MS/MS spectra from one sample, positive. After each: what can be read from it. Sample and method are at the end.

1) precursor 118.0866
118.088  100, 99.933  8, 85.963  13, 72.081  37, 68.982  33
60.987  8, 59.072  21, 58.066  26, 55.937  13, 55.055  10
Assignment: Ion formula C5H12NO2+; adduct and structure open. Eluted at 106 s.

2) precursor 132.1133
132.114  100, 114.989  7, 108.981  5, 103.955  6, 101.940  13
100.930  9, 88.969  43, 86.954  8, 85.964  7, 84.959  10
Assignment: Ion formula C5H14N3O+; adduct and structure open. This scan alone may not settle the call. Eluted at 106 s.

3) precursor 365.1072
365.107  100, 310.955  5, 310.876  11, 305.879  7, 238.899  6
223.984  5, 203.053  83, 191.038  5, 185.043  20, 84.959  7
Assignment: Mass differences fit C6H10O5 to 203.053, C6H12O6 to 185.043. Eluted at 111 s.

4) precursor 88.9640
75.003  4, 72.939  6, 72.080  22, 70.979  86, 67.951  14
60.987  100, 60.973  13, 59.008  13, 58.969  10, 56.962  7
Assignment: Likely inorganic or metal-containing ion. (p = 0.80). Eluted at 112 s.

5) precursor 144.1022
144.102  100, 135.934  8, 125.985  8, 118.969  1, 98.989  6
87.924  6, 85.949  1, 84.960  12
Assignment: Best ion formula, uncertain: C7H14NO2+. Eluted at 115 s.

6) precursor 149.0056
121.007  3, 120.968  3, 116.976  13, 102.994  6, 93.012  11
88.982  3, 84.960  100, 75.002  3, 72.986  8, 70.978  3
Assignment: Likely inorganic or metal-containing ion. (p = 0.80). Eluted at 121 s.

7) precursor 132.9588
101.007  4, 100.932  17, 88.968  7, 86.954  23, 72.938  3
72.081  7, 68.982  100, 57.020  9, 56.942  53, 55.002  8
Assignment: Likely inorganic or metal-containing ion. (p = 0.80). Eluted at 121 s.

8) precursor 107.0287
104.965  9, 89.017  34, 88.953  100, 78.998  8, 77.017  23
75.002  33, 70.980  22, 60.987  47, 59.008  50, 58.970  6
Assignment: Mass differences fit CH2O to 77.017, CH4O to 75.002, C2H6O to 60.987. Eluted at 121 s.

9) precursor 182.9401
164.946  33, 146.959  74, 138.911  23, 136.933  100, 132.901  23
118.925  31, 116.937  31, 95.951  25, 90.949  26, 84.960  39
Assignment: Mass differences fit CH2O2 to 136.933. Eluted at 122 s.

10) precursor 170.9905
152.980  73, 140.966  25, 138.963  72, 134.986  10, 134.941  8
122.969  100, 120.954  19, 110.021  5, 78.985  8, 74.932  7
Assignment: Likely inorganic or metal-containing ion. (p = 0.80). Eluted at 126 s.

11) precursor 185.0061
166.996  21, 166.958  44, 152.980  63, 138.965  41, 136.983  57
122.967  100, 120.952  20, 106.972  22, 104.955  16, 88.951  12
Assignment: Likely inorganic or metal-containing ion. (p = 0.80). Eluted at 132 s.

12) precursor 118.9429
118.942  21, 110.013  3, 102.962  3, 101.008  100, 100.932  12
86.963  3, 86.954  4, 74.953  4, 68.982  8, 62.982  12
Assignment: Likely inorganic or metal-containing ion. (p = 0.80). Eluted at 137 s.

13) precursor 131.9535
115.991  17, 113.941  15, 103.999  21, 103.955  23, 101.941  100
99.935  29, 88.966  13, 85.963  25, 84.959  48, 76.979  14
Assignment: Likely inorganic or metal-containing ion. (p = 0.80). Eluted at 139 s.

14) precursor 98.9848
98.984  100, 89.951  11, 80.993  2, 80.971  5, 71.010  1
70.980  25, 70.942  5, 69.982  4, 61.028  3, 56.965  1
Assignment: Likely inorganic or metal-containing ion. (p = 0.80). Eluted at 140 s.

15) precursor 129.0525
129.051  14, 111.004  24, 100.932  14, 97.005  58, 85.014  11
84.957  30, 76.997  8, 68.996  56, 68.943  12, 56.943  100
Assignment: Best ion formula, uncertain: C4H10NaO3+. This ion alone may not settle the call. Much of the strong signal is not assigned to this ion. Eluted at 142 s.

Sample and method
Mass spectrometer: 6545 Q-TOF LC/MS
Run type: blank
Project: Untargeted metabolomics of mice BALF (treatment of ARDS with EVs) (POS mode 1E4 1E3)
Keywords: BALF, Mouse, ARDS, lung inflammation, Extracellular vesicles
Accession: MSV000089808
